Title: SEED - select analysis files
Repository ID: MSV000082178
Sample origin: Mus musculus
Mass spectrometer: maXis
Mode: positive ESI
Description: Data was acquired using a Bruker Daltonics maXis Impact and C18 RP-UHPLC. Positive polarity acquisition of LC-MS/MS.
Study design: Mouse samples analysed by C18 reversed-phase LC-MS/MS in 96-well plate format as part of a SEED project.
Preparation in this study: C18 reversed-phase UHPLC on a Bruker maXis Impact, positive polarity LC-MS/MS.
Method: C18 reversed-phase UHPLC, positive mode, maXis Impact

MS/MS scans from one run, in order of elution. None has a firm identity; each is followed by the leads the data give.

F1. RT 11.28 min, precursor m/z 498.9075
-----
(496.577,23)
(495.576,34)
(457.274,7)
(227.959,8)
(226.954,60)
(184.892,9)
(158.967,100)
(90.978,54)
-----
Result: Reads as inorganic or metal-containing ion.

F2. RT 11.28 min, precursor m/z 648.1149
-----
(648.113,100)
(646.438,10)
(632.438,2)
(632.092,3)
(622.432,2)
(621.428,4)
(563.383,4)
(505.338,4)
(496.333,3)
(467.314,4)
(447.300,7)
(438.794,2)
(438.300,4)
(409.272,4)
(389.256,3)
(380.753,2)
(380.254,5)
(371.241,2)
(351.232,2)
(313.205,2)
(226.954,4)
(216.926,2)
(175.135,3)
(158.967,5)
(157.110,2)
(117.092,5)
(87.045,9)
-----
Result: Reads as inorganic or metal-containing ion. This scan alone may not settle the call.

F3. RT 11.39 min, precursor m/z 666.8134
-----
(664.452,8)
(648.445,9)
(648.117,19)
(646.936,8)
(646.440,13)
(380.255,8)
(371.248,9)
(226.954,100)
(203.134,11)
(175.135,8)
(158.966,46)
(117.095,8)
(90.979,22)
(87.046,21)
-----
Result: Reads as inorganic or metal-containing ion.

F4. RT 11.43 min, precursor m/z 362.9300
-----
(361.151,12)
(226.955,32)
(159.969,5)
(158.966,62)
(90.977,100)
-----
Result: Reads as salt cluster ion (C2H9O10SNa6+).

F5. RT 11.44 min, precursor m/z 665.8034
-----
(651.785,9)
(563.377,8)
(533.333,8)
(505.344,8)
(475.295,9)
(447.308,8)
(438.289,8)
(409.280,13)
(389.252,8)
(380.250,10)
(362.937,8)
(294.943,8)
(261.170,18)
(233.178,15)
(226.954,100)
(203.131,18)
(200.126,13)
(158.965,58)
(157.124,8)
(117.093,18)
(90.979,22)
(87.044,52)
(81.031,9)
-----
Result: Reads as inorganic or metal-containing ion. This scan alone may not settle the call.

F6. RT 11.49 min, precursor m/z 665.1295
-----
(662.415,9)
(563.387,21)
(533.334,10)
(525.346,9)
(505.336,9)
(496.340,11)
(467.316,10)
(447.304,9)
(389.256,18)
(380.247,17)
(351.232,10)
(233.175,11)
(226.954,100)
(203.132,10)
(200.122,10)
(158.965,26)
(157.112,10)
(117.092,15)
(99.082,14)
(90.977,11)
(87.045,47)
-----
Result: By mass alone: 117.092 C6H13O2+, 87.045 C4H7O2+.

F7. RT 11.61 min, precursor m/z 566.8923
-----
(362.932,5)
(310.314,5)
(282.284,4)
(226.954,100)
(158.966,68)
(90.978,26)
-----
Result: Reads as inorganic or metal-containing ion.

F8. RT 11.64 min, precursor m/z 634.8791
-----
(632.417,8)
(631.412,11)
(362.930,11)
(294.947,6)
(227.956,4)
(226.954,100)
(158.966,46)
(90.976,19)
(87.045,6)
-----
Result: Reads as inorganic or metal-containing ion.

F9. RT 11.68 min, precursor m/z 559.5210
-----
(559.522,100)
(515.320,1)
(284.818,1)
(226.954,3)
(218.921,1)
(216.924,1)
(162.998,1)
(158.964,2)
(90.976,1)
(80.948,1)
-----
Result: Ion formula C34H68N2NaO2+; adduct and structure open. Another ion of the same compound would help confirm this.

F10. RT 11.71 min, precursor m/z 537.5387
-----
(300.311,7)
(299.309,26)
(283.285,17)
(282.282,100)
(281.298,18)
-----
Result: Ion formula C34H69N2O2+; adduct and structure open. This scan alone may not settle the call. Some main peaks are unassigned, so the spectrum may be mixed.

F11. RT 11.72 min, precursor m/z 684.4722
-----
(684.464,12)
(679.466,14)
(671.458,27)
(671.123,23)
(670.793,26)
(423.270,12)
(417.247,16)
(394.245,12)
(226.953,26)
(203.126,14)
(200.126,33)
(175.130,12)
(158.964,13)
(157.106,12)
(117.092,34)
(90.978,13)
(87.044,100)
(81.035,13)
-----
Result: By mass alone: 117.092 C6H13O2+, 87.044 C4H7O2+, 81.035 C5H5O+.

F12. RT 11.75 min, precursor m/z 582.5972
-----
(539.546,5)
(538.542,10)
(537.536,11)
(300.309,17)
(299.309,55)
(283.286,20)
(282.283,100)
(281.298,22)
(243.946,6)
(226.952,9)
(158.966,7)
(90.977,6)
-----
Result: Best ion formula, uncertain: C36H76N3O2+. Some main peaks are unassigned, so the spectrum may be mixed.

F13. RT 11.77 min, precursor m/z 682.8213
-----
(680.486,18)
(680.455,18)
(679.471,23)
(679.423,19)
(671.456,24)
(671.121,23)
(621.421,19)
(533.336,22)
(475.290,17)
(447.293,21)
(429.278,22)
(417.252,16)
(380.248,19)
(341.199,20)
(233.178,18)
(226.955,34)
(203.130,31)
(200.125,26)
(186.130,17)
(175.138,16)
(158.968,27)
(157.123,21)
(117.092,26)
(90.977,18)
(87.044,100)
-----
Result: By mass alone: 157.123 C9H17O2+, 117.092 C6H13O2+, 87.044 C4H7O2+.

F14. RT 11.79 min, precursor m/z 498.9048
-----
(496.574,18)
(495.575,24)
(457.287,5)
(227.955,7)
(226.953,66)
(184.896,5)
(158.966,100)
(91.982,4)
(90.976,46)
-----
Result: Reads as salt cluster ion (C7H3O10F6Na6+).

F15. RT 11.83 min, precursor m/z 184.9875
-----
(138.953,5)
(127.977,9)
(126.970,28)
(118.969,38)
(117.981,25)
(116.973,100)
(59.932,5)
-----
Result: Reads as inorganic or metal-containing ion.

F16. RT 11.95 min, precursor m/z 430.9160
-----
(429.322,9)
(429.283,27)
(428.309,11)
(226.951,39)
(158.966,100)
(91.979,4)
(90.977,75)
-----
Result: Reads as salt cluster ion (C6H6O12Na7+).
